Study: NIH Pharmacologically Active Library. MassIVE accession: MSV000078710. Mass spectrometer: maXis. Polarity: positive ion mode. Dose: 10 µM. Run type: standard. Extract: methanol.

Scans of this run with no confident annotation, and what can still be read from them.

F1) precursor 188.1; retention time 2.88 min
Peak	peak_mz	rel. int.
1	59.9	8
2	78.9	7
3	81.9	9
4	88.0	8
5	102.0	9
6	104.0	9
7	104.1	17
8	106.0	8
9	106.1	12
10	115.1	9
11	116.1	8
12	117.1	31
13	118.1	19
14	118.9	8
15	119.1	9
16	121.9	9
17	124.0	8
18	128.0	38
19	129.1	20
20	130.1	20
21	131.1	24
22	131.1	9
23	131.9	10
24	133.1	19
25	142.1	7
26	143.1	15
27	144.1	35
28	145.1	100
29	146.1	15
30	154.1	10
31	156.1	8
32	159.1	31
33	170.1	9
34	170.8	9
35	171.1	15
C11H14N3+; most likely C11H13N3 as [M+H]+. No structure assigned.

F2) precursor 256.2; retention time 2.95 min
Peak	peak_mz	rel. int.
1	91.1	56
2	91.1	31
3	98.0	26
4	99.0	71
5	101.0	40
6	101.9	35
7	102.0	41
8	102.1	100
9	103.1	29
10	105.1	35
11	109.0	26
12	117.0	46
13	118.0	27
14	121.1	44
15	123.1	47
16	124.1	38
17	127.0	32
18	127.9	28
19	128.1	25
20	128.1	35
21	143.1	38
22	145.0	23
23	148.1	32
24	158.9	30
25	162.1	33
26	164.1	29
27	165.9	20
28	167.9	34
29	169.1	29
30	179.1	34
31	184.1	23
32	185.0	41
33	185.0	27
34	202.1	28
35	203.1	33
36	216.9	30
Best ion formula, uncertain: C17H22NO+. This scan alone may not settle the call.

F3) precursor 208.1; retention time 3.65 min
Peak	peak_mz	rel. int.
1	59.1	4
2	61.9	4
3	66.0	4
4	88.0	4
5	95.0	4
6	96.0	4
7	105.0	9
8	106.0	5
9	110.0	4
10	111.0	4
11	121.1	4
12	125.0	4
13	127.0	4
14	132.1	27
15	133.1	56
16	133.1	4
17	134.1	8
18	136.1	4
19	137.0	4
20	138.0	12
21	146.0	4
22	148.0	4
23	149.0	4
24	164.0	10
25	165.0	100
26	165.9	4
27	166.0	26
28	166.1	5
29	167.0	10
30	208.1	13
Tentatively 6-propylsulfanyl-1H-benzimidazol-2-amine, CCCSc1ccc2nc(N)[nH]c2c1 (C10H13N3S, [M+H]+).
Possible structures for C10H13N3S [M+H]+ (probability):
- 68% 6-propylsulfanyl-1H-benzimidazol-2-amine, CCCSc1ccc2nc(N)[nH]c2c1
- 32% something else

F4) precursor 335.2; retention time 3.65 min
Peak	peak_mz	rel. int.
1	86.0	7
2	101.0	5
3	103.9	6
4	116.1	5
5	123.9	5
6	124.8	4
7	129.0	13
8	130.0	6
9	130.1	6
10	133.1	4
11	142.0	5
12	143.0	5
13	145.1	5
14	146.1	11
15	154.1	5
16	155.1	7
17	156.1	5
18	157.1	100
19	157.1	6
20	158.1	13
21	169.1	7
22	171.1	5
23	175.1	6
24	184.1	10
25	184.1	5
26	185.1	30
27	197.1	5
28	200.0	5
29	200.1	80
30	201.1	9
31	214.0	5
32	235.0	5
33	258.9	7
Tentatively Cc1cccc(C(=O)NCN2CCN(c3ccccc3C#N)CC2)c1 (C20H22N4O, [M+H]+).
Possible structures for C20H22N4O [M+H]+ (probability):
- 52% Cc1cccc(C(=O)NCN2CCN(c3ccccc3C#N)CC2)c1
- 8% Cc1cccc(NC(=O)CN2CCN(c3ccccc3C#N)CC2)c1
- 40% something else

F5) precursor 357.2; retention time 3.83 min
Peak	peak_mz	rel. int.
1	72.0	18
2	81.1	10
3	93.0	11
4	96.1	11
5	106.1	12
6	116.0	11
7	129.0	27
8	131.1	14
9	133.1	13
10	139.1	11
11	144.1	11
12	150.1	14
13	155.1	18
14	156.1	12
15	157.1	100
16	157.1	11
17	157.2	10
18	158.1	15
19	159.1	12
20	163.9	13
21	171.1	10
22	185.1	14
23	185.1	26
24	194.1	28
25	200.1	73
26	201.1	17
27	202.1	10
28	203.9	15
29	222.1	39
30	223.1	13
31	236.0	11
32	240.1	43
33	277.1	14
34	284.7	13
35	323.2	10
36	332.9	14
Best ion formula, uncertain: C21H25O5+. This ion alone may not settle the call.

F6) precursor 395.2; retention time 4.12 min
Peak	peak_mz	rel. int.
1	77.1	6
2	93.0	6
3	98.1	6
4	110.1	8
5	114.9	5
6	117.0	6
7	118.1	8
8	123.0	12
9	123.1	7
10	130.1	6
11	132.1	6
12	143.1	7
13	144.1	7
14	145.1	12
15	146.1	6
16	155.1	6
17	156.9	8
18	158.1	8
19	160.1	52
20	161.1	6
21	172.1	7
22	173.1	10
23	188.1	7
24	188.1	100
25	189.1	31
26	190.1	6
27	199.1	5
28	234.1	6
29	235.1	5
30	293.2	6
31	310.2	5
[M+H]+ of C24H27FN2O2, probably CC1(C)C(=O)N(CCN2CCC(C(=O)c3ccc(F)cc3)CC2)c2ccccc21.
Possible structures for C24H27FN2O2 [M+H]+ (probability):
- 76% CC1(C)C(=O)N(CCN2CCC(C(=O)c3ccc(F)cc3)CC2)c2ccccc21
- 24% something else

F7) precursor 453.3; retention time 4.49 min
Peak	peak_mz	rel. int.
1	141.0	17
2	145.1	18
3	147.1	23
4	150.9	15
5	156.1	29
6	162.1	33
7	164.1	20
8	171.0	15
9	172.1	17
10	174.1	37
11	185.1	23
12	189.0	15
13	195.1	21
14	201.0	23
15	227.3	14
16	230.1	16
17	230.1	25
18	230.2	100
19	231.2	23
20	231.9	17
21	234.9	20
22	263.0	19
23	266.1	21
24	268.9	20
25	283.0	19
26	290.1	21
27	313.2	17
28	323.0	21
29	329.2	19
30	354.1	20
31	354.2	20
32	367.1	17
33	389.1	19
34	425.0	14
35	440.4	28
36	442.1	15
Tentatively Repaglinide, CCOc1cc(CC(=O)NC(CC(C)C)c2ccccc2N2CCCCC2)ccc1C(=O)O (C27H36N2O4, [M+H]+).

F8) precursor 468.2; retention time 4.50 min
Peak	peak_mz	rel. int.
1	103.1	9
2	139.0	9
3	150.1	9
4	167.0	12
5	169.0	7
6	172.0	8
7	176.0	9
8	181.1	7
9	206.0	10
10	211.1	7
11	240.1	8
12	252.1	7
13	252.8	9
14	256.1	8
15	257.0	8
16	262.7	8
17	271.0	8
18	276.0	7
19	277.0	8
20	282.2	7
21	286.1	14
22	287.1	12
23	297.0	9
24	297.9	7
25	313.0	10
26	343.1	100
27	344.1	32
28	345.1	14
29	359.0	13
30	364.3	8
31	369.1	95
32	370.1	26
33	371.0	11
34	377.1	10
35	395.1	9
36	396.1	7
C21H27N5NaO4S+; most likely C21H27N5O4S as [M+Na]+. No structure assigned. This ion alone may not settle the call.

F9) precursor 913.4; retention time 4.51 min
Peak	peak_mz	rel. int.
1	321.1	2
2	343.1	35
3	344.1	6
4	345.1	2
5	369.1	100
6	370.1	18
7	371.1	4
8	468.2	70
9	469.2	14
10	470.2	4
Best ion formula, uncertain: C42H54N10NaO8S2+. This ion alone may not settle the call.

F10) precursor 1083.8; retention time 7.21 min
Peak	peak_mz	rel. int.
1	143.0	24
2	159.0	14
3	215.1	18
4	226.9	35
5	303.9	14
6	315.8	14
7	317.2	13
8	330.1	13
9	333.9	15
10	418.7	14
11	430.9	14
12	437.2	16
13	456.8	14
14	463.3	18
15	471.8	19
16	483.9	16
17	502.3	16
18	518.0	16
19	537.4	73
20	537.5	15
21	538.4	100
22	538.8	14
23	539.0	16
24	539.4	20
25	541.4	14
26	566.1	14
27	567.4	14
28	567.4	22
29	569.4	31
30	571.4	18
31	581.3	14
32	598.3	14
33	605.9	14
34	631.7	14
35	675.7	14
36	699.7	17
Best ion formula, uncertain: C66H108NaO10+. This ion alone may not settle the call.
